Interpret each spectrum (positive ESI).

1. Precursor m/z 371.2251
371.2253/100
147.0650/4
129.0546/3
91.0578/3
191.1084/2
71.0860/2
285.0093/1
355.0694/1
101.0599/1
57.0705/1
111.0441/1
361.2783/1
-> Reads as magnesium adduct ion (MgC16H36O6Na+). (p = 0.95). RT = 1473 s

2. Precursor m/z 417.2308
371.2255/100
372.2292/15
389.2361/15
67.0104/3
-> Neutral losses: CO to 389.2361, CH2O2 to 371.2255. Formula candidates: C21H37O6S+ 0.18. RT = 1473 s

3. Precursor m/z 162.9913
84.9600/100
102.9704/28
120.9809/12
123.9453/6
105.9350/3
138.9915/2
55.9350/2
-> Likely inorganic or metal-containing ion. (p = 0.80). RT = 1473 s

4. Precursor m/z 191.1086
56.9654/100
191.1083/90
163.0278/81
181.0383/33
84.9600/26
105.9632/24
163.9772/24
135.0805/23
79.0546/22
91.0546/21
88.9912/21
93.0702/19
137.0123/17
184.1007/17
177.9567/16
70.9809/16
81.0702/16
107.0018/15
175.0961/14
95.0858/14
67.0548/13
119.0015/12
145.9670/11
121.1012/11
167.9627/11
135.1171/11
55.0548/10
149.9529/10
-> Fragments with one fitting formula: 135.1171 C10H15+, 135.0805 C9H11O+, 121.1012 C9H13+, 95.0858 C7H11+, 93.0702 C7H9+, 91.0546 C7H7+, 81.0702 C6H9+, 79.0546 C6H7+, 67.0548 C5H7+, 55.0548 C4H7+. Possible markers: 91.0546 (benzyl or tropylium). RT = 1475 s

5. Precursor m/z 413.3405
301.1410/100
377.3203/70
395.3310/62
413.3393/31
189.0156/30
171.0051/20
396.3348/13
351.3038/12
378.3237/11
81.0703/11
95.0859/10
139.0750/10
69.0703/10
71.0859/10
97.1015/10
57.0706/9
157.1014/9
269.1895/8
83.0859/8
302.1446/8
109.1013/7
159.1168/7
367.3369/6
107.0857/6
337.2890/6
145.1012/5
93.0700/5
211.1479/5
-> Best ion formula, uncertain: C28H45O2+. A better scan would help confirm this. (p = 0.79). RT = 1475 s.
Peak assignments: m/z 413.3393 precursor | m/z 395.3310 C28H43O+ | m/z 377.3203 C28H41+ | m/z 367.3369 C27H43+ | m/z 351.3038 C26H39+ | m/z 337.2890 C25H37+ | m/z 269.1895 C19H25O+ | m/z 211.1479 C16H19+ | m/z 159.1168 C12H15+ | m/z 157.1014 C12H13+ | m/z 145.1012 C11H13+ | m/z 139.0750 C8H11O2+ | m/z 109.1013 C8H13+ | m/z 107.0857 C8H11+ | m/z 97.1015 C7H13+ | m/z 95.0859 C7H11+ | m/z 93.0700 C7H9+ | m/z 83.0859 C6H11+ | m/z 81.0703 C6H9+ | m/z 71.0859 C5H11+ | m/z 69.0703 C5H9+ | m/z 57.0706 C4H9+
Possible structures for C28H44O2 [M+H]+ (probability): 0.24 1alpha-hydroxyvitamin D2, C=C1C(=CC=C2CCCC3(C)C2CCC3C(C)C=CC(C)C(C)C)CC(O)CC1O | 0.11 25-hydroxyvitamin D2, C=C1CCC(O)CC1=CC=C1CCCC2(C)C1CCC2C(C)C=CC(C)C(C)(C)O | 0.03 5,6-Epoxyergosterol, CC(C)C(C)C=CC(C)C1CCC2C3=CC4OC45CC(O)CCC5(C)C3CCC21C | 0.62 none of these

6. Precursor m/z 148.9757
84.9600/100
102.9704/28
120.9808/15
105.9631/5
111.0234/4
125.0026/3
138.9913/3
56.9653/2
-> Neutral losses: CO to 120.9808, CH2O2 to 102.9704, CH2O2 + H2O to 84.9600. RT = 1476 s

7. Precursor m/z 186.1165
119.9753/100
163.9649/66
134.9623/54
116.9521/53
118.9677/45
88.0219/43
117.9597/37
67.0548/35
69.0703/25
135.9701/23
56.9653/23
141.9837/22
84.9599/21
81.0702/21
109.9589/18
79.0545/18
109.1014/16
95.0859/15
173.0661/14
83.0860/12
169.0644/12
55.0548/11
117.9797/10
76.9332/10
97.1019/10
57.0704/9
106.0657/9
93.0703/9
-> Fragments with one fitting formula: 109.1014 C8H13+. RT = 1477 s

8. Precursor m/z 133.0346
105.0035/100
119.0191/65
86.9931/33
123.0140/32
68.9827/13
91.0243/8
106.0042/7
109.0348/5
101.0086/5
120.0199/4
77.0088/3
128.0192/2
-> Reads as magnesium adduct ion (MgC3H9O4+). (p = 0.97). RT = 1477 s

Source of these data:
Organism or sample type: Pavona decussata
MS platform: ThermoTM Q-ExactiveTM mass spectrometer
Preparation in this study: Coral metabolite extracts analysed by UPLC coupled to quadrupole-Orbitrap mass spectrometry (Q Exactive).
Sample: material: coral
Project: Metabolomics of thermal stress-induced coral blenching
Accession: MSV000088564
